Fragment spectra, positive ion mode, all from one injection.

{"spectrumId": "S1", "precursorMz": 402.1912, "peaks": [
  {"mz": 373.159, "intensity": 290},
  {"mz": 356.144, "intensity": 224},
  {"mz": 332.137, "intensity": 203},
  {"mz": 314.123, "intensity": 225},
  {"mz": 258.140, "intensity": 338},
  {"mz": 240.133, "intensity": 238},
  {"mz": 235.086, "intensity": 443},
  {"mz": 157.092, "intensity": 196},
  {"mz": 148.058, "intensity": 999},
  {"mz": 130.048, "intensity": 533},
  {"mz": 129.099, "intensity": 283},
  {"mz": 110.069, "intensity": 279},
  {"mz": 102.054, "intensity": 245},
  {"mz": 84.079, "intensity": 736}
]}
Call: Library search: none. No confident formula. By mass alone: 102.054 C4H8NO2+, 84.079 C5H10N+. Often a marker: 84.079 (lysine or pipecolate immonium); isomers are possible. RT = 2.7 min

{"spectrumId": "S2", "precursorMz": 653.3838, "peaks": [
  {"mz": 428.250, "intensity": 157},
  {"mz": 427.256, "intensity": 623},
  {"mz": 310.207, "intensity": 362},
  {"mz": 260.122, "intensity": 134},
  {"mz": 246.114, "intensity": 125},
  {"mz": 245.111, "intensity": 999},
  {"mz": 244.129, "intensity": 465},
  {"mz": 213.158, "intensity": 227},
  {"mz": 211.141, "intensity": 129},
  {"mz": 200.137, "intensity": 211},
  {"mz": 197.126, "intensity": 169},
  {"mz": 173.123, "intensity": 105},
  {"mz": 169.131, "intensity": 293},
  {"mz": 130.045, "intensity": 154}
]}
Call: Likely formula C31H52N6O9 ([M+H]+, ion C31H53N6O9+). Estimated probability 0.72. RT = 3.4 min.
Chance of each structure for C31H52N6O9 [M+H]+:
CC(C)CC(NC(=O)C(N)C(C)C)C(=O)N1CCCC1C(=O)NC(C(=O)N1CCCC1C(=O)NC(CCC(=O)O)C(=O)O)C(C)C, p=33%
none of these, p=67%
Assigned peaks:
169.131 C9H17N2O+
197.126 C10H17N2O2+
200.137 C9H18N3O2+
213.158 C11H21N2O2+
260.122 C10H18N3O5+

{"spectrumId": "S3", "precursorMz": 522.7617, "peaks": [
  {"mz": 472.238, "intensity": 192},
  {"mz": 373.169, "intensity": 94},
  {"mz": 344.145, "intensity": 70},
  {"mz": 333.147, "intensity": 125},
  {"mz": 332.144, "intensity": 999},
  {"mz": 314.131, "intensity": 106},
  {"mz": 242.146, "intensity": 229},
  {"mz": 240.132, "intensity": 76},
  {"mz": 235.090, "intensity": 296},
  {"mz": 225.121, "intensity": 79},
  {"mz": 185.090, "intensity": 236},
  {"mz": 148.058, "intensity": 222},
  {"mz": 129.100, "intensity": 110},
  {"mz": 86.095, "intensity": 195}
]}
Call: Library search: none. No confident formula. By mass alone: 86.095 C5H12N+. Often a marker: 86.095 (leucine or isoleucine immonium); isomers are possible. RT = 2.8 min

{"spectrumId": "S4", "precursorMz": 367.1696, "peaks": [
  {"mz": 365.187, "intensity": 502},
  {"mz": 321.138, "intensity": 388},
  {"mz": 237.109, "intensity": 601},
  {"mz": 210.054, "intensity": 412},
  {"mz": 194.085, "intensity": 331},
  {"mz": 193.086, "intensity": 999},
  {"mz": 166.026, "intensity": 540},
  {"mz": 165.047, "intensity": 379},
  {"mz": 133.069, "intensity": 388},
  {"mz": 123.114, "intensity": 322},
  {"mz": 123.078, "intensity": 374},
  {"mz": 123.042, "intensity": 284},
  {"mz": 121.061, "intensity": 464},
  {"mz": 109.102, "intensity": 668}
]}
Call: Tentative composition C17H28NaO7+. The call may need more than this one scan. Estimated probability 0.63. RT = 9.6 min.
Assigned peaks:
109.102 C8H13+
121.061 C6H10NaO+
193.086 C11H13O3+

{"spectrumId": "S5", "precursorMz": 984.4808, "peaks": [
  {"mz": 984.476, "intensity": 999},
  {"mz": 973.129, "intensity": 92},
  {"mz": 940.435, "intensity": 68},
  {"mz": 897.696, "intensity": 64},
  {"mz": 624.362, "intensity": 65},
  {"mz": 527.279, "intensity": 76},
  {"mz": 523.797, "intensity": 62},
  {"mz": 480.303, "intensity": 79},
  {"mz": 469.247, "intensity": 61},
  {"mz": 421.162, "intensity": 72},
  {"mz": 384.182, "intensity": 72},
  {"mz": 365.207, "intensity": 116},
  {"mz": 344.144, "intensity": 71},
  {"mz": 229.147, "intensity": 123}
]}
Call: Likely formula C48H67N9O12 ([M+Na]+, ion C48H67N9NaO12+). This ion alone may not settle the call. Estimated probability 0.76. RT = 4.3 min

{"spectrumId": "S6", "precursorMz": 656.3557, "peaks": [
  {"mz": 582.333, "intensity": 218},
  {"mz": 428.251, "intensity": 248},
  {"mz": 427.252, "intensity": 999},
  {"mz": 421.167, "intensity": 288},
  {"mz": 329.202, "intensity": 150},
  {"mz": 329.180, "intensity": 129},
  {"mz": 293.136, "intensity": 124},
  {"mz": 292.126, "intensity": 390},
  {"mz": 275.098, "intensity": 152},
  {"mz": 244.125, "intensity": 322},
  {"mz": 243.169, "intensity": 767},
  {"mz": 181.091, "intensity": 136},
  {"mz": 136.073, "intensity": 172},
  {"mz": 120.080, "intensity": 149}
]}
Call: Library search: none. No confident formula. RT = 3.6 min

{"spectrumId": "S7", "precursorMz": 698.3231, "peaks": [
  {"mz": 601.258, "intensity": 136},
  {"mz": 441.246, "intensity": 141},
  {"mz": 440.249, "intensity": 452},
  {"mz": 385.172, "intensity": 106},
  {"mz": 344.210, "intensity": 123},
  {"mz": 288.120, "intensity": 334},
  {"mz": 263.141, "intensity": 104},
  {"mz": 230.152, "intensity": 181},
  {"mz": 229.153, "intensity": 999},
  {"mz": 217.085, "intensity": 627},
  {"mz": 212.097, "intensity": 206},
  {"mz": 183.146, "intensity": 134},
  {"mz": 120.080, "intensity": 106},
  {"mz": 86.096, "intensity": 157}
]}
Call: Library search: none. No confident formula. By mass alone: 86.096 C5H12N+. Often a marker: 86.096 (leucine or isoleucine immonium); isomers are possible. RT = 4.1 min

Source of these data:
Organism: Mus musculus
MS platform: maXis
Preparation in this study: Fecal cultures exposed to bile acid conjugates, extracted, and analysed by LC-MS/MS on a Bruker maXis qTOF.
Sample: dose: 25 uM; material: fecal culture; treatment: Tyr-conjugated bile acid; method: LC-MS maXis
Data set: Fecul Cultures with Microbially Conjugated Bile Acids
